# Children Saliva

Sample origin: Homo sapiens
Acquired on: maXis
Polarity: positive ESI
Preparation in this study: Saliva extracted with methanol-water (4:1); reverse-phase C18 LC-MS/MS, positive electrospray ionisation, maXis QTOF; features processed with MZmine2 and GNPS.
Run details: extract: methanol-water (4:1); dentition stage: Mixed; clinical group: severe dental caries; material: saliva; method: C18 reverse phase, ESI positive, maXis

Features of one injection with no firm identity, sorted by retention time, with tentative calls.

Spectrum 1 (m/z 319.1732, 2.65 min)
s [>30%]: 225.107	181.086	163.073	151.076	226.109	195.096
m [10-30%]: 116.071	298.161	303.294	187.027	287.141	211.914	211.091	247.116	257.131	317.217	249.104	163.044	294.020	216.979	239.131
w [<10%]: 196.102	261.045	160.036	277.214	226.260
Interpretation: Best ion formula, uncertain: C11H23N6O5+.
Peak formulas, by exact mass: 247.116 C7H15N6O4+ (C4H8O lost); 163.073 C6H7N6+ (C5H16O5 lost); 160.036 C4H6N3O4+ (C7H17N3O lost); 116.071 C5H10NO2+
Structure candidates for C11H22N6O5 [M+H]+, most likely first: 0.09 COCN(CO)c1nc(NCO)nc(N(COC)COC)n1; 0.08 COCNc1nc(N(CO)COC)nc(N(CO)COC)n1; 0.83 none of these

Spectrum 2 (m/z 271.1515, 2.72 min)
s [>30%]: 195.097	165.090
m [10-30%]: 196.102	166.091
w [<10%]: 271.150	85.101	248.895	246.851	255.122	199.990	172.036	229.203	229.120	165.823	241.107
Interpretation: Best ion formula, uncertain: C10H19N6O3+. Another ion of the same compound would help confirm this. Much of the strong signal is not assigned to this ion.

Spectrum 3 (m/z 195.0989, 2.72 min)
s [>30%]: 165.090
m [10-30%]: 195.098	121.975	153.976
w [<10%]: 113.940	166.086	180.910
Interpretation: Best ion formula, uncertain: C9H16NaO3+. This scan alone may not settle the call.

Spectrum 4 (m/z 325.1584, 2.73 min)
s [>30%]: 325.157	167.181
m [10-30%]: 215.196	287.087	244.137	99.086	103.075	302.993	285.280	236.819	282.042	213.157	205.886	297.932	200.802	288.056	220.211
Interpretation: Best ion formula, uncertain: C11H22N6NaO4+. Another ion of the same compound would help confirm this. Much of the strong signal is not assigned to this ion.

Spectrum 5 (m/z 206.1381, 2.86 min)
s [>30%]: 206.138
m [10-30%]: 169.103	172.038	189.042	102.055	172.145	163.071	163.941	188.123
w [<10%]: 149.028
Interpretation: The ion is C9H20NO4+. This scan alone may not settle the call.

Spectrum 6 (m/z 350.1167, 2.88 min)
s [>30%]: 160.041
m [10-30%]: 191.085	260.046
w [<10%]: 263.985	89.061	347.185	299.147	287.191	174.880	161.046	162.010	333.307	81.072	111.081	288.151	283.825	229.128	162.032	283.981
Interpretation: Best ion formula, uncertain: C16H20N3O4S+. This scan alone may not settle the call.

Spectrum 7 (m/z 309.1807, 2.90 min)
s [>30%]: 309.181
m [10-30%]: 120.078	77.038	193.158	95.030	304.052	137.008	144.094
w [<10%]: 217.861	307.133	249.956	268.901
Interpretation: Best ion formula, uncertain: C16H25N2O4+.

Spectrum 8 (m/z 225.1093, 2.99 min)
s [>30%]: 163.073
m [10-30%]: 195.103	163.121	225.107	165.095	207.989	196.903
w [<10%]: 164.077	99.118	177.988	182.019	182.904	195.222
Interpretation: The ion is C10H18NaO4+. This scan alone may not settle the call.
Peak formulas, by exact mass: 225.107 C10H18NaO4+ (precursor); 163.073 C8H12NaO2+ (C2H6O2 lost); 99.118 C7H15+ (C3H3NaO4 lost)

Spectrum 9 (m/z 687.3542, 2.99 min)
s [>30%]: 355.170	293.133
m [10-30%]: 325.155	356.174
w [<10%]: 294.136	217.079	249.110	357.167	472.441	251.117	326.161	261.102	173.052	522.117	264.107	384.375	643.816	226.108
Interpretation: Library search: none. Candidate ion formulas, none certain: C33H57N2O9P2+ (score 0.10, explains 89%).

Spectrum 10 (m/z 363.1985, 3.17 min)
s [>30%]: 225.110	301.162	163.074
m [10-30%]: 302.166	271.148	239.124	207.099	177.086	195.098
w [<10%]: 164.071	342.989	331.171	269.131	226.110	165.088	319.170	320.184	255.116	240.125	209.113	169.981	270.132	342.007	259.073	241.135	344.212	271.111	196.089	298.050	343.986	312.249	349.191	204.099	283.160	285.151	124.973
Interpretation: [M+H]+ of C13H26N6O6; best candidate, uncertain: COCN(CO)c1nc(N(CO)COC)nc(N(COC)COC)n1.
Peak formulas, by exact mass: 331.171 C12H23N6O5+ (CH4O lost); 319.170 C11H23N6O5+ (C2H4O lost); 301.162 C11H21N6O4+ (C2H6O2 lost); 239.124 C8H19N2O6+ (C5H8N4 lost); 225.110 C10H15N3O3+•; 209.113 C7H17N2O5+ (C6H10N4O lost); 207.099 C7H15N2O5+ (C6H12N4O lost); 177.086 C6H13N2O4+ (C7H14N4O2 lost); 164.071 C9H10NO2+ (C4H17N5O4 lost)
Structure candidates for C13H26N6O6 [M+H]+, most likely first: 0.50 COCN(CO)c1nc(N(CO)COC)nc(N(COC)COC)n1; 0.08 COCN(COC)c1nc(N(CO)CO)nc(N(COC)COC)n1; 0.42 none of these

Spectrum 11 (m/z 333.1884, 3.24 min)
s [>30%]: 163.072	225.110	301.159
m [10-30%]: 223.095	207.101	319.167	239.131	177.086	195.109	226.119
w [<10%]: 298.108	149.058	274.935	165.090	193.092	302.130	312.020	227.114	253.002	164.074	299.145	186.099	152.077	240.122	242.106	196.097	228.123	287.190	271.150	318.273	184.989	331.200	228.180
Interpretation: [M+H]+ of C12H24N6O5; a weak lead is COCN(COC)c1nc(NCO)nc(N(COC)COC)n1 or something close to it.
Peak formulas, by exact mass: 299.145 C11H19N6O4+ (CH6O lost); 271.150 C10H19N6O3+ (C2H6O2 lost); 226.119 C10H16N3O3+ (C2H9N3O2 lost); 225.110 C10H15N3O3+•; 223.095 C10H13N3O3+•; 207.101 C10H13N3O2+•; 195.109 C5H15N4O4+ (C7H10N2O lost); 193.092 C5H13N4O4+ (C7H12N2O lost); 186.099 C6H12N5O2+ (C6H13NO3 lost); 177.086 C6H13N2O4+ (C6H12N4O lost)
Structure candidates for C12H24N6O5 [M+H]+, most likely first: 0.21 COCN(COC)c1nc(NCO)nc(N(COC)COC)n1; 0.13 COCNc1nc(N(CO)COC)nc(N(COC)COC)n1; 0.05 COCN(C)c1nc(N(CO)COC)nc(N(CO)COC)n1; 0.61 none of these

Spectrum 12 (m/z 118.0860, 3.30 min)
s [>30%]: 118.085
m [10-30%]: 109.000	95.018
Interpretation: Best ion formula, uncertain: C5H12NO2+. This scan alone may not settle the call.

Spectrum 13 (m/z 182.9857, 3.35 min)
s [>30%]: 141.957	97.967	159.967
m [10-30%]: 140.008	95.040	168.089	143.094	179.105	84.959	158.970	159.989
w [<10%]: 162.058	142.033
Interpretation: Probably not a sample metabolite as such: iron adduct ion, FeC5H7N2O2+.

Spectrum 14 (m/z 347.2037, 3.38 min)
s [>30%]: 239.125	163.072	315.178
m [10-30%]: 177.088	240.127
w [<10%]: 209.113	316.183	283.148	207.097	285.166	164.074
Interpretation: [M+H]+ of C13H26N6O5; best candidate, uncertain: COCNc1nc(N(COC)COC)nc(N(COC)COC)n1. Class: Triazines.
Peak formulas, by exact mass: 315.178 C12H23N6O4+ (CH4O lost); 239.125 C11H17N3O3+•; 209.113 C7H17N2O5+ (C6H10N4 lost); 207.097 C7H15N2O5+ (C6H12N4 lost)
Structure candidates for C13H26N6O5 [M+H]+, most likely first: 0.68 COCNc1nc(N(COC)COC)nc(N(COC)COC)n1; 0.32 none of these

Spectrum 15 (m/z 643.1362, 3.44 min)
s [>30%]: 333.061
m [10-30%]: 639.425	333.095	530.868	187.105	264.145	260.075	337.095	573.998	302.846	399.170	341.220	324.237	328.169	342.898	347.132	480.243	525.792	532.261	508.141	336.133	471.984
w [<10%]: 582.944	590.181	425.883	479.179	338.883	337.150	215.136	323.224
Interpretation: Best ion formula, uncertain: C24H28N8NaO8S2+. This scan alone may not settle the call.
Peak formulas, by exact mass: 471.984 C17H11N3NaO8S2+ (C7H17N5 lost); 341.220 C17H25N8+
